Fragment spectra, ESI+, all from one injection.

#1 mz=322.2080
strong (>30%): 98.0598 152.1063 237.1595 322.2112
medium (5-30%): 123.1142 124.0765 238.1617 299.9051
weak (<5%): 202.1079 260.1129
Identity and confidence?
No formula scored well. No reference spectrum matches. Retention time: 171 s.

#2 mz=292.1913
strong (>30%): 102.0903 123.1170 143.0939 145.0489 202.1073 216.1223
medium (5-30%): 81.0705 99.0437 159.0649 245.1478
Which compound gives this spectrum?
Low-mass fragments fit 123.1170 C9H15+, 81.0705 C6H9+. No formula scored well. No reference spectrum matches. Retention time: 186 s.

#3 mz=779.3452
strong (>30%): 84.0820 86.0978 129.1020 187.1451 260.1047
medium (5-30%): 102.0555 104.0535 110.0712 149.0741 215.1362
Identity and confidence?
Low-mass fragments fit 102.0555 C4H8NO2+. No formula scored well. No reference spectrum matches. Retention time: 238 s.

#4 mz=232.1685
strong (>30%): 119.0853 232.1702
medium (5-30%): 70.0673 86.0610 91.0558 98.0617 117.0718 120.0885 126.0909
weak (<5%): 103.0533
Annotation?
Ion formula probably C15H22NO+. This scan alone may not settle the call. (p = 0.88). Retention time: 321 s.

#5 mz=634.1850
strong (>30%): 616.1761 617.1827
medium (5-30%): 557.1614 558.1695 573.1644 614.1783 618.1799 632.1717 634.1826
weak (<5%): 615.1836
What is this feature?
Losses from the precursor: H2O to 616.1761. Tentative formulas, best first: C26H31F3N3O12+, score 0.50. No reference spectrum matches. Retention time: 341 s.

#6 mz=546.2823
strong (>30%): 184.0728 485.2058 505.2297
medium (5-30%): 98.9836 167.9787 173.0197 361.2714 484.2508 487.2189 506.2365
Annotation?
Likely formula C26H44NO9P ([M+H]+, ion C26H45NO9P+). Retention time: 372 s.

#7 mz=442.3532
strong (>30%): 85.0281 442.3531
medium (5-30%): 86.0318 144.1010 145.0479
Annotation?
Likely formula C25H47NO5 ([M+H]+, ion C25H48NO5+). (p = 0.93). Retention time: 378 s.

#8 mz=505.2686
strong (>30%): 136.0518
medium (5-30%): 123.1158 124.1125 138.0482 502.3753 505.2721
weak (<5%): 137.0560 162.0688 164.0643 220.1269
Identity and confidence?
Low-mass fragments fit 124.1125 C8H14N+, 123.1158 C9H15+. No formula scored well. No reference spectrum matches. Retention time: 474 s.

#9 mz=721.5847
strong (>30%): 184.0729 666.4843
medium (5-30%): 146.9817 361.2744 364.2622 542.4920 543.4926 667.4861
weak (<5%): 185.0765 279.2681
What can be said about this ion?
A weak lead: PC O-31:1, C39H78NO7P, [M+NH4]+. (p = 0.54). Retention time: 496 s.

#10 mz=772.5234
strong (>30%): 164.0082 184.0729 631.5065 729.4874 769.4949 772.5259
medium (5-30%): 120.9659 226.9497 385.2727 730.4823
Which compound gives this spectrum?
Losses from the precursor: C2H8NO4P to 631.5065. Ion formula probably C43H76NNaO7P+. Likely class: Glycerophospholipids. (p = 0.69). Retention time: 518 s.

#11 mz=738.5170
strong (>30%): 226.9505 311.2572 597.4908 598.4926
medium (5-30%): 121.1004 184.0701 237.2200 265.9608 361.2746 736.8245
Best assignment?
Low-mass fragments fit 121.1004 C9H13+. No formula scored well. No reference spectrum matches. Retention time: 584 s.

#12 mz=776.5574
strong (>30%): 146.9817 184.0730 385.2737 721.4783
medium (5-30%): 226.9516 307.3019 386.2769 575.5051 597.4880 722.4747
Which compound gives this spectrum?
The ion is C45H79NO7P+. This scan alone may not settle the call. (p = 0.95). Retention time: 589 s.

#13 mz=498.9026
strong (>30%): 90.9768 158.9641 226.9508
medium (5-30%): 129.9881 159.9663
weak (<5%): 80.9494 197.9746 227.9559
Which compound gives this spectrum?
Probably not a sample metabolite as such: salt cluster ion, C7H3O10F6Na6+. (p = 0.96). Retention time: 645 s.

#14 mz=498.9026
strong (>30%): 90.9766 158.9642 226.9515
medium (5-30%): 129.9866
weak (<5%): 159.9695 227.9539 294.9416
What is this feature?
Probably not a sample metabolite as such: salt cluster ion, C7H3O10F6Na6+. (p = 0.96). Retention time: 676 s.

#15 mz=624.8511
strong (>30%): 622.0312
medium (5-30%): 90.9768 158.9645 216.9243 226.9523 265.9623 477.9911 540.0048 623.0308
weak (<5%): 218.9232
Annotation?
Likely inorganic or metal-containing ion. This scan alone may not settle the call. (p = 0.55). Retention time: 719 s.

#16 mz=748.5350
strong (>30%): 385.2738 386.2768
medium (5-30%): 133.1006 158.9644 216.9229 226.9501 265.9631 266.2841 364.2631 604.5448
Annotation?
Low-mass fragments fit 133.1006 C10H13+. No formula scored well. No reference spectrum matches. Retention time: 725 s.

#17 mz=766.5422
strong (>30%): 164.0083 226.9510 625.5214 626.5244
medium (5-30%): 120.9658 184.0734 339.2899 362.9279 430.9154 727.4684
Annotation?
Losses from the precursor: C2H8NO4P to 625.5214. The ion is C43H77NO8P+. Retention time: 728 s.

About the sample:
Organism: Mus musculus
Mass spectrometer: impact
Study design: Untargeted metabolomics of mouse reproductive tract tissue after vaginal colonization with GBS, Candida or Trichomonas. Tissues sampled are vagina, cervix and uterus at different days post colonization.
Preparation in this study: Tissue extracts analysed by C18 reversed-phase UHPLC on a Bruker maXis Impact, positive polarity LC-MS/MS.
Material: vagina
Method: C18 RP-UHPLC positive maXis Impact
Treatment: Candida colonization
Repository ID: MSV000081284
